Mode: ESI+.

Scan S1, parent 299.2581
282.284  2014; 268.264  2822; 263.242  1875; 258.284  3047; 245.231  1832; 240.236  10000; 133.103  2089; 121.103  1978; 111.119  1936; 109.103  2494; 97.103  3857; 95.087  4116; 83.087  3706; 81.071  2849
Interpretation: Composition C18H35O3+; not identified further. This scan alone may not settle the call. Much of the strong signal is not assigned to this ion. Retention time: 306 s.

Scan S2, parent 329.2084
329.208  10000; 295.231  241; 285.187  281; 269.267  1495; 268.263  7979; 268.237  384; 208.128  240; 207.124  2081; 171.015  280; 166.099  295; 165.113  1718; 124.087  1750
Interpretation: Composition C19H30NaO3+; not identified further. This ion alone may not settle the call. Much of the strong signal is not assigned to this ion. Retention time: 308 s.

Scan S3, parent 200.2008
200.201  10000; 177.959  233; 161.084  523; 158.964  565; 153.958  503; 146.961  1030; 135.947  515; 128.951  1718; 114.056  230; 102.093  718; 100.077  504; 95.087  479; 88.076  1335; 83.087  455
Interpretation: Composition C12H26NO+; not identified further. This scan alone may not settle the call. Retention time: 306 s.

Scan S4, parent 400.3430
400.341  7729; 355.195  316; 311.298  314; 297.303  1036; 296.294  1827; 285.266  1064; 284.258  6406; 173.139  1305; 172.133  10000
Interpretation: Tentative formulas, best first: C23H46NO4+ (score 0.69, explains 62%). If right, neutral C23H45NO4, [M+H]+. Assuming C23H46NO4+: main product ions: 284.258 C17H34NO2+, 172.133 C9H18NO2+. Retention time: 308 s.

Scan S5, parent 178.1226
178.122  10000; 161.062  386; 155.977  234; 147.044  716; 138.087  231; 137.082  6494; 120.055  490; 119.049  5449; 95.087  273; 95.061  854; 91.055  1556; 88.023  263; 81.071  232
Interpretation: Composition C11H16NO+; not identified further. This scan alone may not settle the call. Retention time: 305 s.

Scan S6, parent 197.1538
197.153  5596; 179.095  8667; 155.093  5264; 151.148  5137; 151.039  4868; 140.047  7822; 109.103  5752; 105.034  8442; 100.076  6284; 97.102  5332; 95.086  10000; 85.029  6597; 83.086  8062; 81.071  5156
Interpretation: Composition C12H21O2+; not identified further. This scan alone may not settle the call. Retention time: 305 s.

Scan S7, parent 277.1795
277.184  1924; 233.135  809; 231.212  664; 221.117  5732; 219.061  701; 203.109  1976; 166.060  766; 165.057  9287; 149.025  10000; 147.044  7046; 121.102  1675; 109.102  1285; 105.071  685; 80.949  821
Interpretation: Composition C17H25O3+; not identified further. This scan alone may not settle the call. Retention time: 307 s.

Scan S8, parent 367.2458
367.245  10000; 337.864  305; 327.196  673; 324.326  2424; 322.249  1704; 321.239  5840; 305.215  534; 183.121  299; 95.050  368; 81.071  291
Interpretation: Best ion formula, uncertain: C19H36NaO5+. Retention time: 308 s.

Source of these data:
Listed for the study as a whole: Homo sapiens, environmental samples
Mass spectrometer: Orbitrap (Q-Exactive)
Study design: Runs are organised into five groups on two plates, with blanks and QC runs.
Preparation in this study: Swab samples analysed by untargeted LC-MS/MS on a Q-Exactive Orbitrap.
This injection: material: swab
